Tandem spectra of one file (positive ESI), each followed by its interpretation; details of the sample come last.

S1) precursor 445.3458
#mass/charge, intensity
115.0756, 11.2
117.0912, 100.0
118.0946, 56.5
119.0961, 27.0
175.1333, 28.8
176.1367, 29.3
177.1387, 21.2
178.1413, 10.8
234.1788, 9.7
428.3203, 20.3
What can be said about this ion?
Neutral losses: NH3 to 428.3203. Low-mass fragments fit 117.0912 C6H13O2+, 115.0756 C6H11O2+. It comes off at 7.0 min.

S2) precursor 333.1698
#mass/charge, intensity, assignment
148.0759, 35.2, 
180.1022, 100.0, 
208.0974, 24.8, 
269.1543, 24.8, C18H21O2+ (loss of CH2O2 + H2O)
287.1291, 16.1, C17H19O4+ (loss of C2H6O)
287.1650, 41.0, C18H23O3+ (loss of CH2O2)
297.1494, 16.5, C19H21O3+ (loss of 2 H2O)
315.1601, 38.5, C19H23O4+ (loss of H2O)
315.1966, 17.6, 
333.1712, 50.7, C19H25O5+ (precursor)
Best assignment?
Ion formula C19H25O5+; adduct and structure open. It comes off at 7.0 min.

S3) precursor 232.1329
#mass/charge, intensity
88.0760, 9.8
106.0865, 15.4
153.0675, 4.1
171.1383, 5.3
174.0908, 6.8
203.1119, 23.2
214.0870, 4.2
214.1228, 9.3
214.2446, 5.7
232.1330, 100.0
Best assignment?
Best ion formula, uncertain: C14H18NO2+. It comes off at 7.1 min.

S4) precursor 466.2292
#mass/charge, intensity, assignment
87.0443, 54.4, C4H7O2+
135.0807, 50.0, C9H11O+
155.0706, 100.0, C8H11O3+
173.0812, 35.0, C8H13O4+
173.0965, 15.6, C12H13O+
191.0917, 19.8, C8H15O5+
209.1176, 80.3, C12H17O3+
259.1181, 30.8, C12H19O6+
277.1288, 16.1, C12H21O7+
281.1391, 20.0, 
Identity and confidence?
[M+NH4]+ of C20H32O11; best candidate, uncertain: CC(O)CC(=O)OC(C)CC(=O)OC(C)CC(=O)OC(C)CC(=O)OC(C)CC(=O)O. Class: Carboxylic acids and derivatives. It comes off at 7.2 min.
Possible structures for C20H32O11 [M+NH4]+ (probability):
CC(O)CC(=O)OC(C)CC(=O)OC(C)CC(=O)OC(C)CC(=O)OC(C)CC(=O)O: 0.69
not listed: 0.31

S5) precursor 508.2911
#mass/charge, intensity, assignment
173.0818, 50.3, C8H13O4+
269.1542, 59.4, C18H21O2+
311.2004, 100.0, C21H27O2+
353.2119, 59.6, 
381.2071, 69.2, C24H29O4+
383.1860, 58.8, 
405.2070, 49.2, C26H29O4+
423.2178, 94.9, C26H31O5+ (loss of CH11NO3)
441.2284, 85.4, C26H33O6+ (loss of CH9NO2)
491.2666, 56.9, 
What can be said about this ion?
C27H42NO8+; most likely C27H38O8 as [M+NH4]+. No structure assigned. It comes off at 7.3 min.

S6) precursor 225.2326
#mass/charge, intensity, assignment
84.0810, 12.8, C5H10N+
109.1013, 13.5, C8H13+
138.1279, 14.3, C9H16N+ (loss of C5H13N)
140.1435, 26.2, C9H18N+ (loss of C5H11N)
151.0756, 11.8, 
154.1592, 76.8, C10H20N+ (loss of C4H9N)
165.0912, 11.6, 
207.1381, 14.6, 
208.2062, 12.3, C14H26N+ (loss of NH3)
225.2328, 100.0, C14H29N2+ (precursor)
What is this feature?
C14H29N2+; most likely C14H28N2 as [M+H]+. No structure assigned. It comes off at 7.8 min.

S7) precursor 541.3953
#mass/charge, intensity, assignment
81.0703, 2.3, 
97.0650, 4.0, C6H9O+
99.0806, 7.3, C6H11O+
101.0963, 6.5, C6H13O+
115.0756, 25.5, C6H11O2+
117.0912, 100.0, C6H13O2+
157.1226, 3.8, 
175.1332, 34.3, C9H19O3+
233.1752, 8.4, C12H25O4+
447.3471, 2.8, 
Which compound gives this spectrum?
[M+H]+ of C27H56O10; best candidate, uncertain: PPG (9), CC(O)COC(C)COC(C)COC(C)COC(C)COC(C)COC(C)COC(C)COC(C)CO. Class: Organooxygen compounds. It comes off at 8.2 min.
Possible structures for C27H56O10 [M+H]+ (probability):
PPG (9), CC(O)COC(C)COC(C)COC(C)COC(C)COC(C)COC(C)COC(C)COC(C)CO: 0.67
not listed: 0.33

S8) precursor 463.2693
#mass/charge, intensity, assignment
95.0857, 14.4, C7H11+
99.0442, 100.0, C5H7O2+
107.0855, 15.2, C8H11+
119.0857, 13.5, C9H11+
133.1014, 16.2, C10H13+
145.1013, 13.5, C11H13+
159.1171, 12.6, C12H15+
399.1520, 36.8, 
417.1627, 69.2, 
445.2655, 17.9, 
Annotation?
Best ion formula, uncertain: C26H39O7+. It comes off at 8.3 min.

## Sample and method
Source given for the study: environmental samples
MS platform: Q Exactive
Material: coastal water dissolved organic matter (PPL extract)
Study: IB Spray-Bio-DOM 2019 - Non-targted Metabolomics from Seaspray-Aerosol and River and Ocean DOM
